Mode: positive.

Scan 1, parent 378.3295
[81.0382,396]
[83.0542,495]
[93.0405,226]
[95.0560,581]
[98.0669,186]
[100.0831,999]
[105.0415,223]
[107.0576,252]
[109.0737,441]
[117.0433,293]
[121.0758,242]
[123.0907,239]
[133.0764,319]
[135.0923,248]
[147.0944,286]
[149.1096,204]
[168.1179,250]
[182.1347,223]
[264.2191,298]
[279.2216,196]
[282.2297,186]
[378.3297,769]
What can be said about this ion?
Fragments with one fitting formula: 135.0923 C8H11N2+, 133.0764 C8H9N2+, 121.0758 C7H9N2+. No formula scored well. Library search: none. Retention 4.2 min.

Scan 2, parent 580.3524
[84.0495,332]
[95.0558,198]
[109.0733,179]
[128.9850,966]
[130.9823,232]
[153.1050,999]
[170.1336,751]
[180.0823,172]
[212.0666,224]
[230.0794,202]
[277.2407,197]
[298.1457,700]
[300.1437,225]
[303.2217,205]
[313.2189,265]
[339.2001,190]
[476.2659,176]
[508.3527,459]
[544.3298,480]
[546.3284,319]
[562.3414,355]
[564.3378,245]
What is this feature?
Losses from the precursor: H2O to 562.3414, 2 H2O to 544.3298. No formula scored well. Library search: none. Retention 3.9 min.

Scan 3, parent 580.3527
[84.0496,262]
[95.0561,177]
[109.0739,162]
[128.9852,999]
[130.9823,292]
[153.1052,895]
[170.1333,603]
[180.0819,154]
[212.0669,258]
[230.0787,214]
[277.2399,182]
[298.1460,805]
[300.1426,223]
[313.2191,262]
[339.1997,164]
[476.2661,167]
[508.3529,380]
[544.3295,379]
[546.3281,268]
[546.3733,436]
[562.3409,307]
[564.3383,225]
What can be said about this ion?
Losses from the precursor: H2O to 562.3409, 2 H2O to 544.3295. No formula scored well. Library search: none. Retention 4.0 min.

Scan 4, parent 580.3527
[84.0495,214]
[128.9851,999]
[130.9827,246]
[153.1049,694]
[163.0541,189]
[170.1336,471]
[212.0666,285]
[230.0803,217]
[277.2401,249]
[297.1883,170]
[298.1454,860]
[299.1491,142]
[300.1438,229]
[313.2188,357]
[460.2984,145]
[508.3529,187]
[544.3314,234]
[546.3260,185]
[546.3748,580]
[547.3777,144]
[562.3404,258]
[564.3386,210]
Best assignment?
Losses from the precursor: H2O to 562.3404, 2 H2O to 544.3314. No formula scored well. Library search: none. Retention 4.0 min.

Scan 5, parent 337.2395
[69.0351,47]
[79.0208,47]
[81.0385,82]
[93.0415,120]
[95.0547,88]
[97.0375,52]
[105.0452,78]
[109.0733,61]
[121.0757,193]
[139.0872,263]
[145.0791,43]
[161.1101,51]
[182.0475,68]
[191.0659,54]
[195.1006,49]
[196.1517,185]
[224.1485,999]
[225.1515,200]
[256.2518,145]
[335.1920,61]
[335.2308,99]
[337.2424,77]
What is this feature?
Fragments with one fitting formula: 121.0757 C7H9N2+, 105.0452 C6H5N2+. No formula scored well. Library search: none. Retention 4.0 min.

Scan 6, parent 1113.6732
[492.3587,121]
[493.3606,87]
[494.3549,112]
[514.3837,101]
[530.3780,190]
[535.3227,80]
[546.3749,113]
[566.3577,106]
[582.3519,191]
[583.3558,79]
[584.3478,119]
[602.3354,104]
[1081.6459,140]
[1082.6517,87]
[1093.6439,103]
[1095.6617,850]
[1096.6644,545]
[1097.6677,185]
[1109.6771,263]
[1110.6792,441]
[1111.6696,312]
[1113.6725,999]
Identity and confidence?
Losses from the precursor: H2O to 1095.6617, CH4O to 1081.6459. No formula scored well. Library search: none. Retention 4.0 min.

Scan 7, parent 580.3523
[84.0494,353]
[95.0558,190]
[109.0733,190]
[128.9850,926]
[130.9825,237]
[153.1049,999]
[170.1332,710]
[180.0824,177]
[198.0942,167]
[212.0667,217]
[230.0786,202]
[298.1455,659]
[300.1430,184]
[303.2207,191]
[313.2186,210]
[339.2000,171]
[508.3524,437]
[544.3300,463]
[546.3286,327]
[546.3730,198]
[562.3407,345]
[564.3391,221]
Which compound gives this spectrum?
Losses from the precursor: H2O to 562.3407, 2 H2O to 544.3300. No formula scored well. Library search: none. Retention 4.0 min.

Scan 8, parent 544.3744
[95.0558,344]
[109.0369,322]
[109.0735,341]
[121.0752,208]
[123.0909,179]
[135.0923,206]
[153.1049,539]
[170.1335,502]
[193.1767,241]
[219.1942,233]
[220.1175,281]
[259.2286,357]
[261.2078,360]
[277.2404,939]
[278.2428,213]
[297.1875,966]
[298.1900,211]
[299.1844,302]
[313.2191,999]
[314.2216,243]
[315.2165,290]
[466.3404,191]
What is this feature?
Fragments with one fitting formula: 135.0923 C8H11N2+. No formula scored well. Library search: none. Retention 4.2 min.

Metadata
Source: Moorena bouillonii
Mass spectrometer: impact HD
Sample: extract: dichloromethane-methanol (2:1); material: cyanobacterial biomass; shrimp association: nonshrimp; setting: Guam; latitude and longitude as deposited: 13.44 N, 144.64 E
Title: Moorena bouillonii extracts
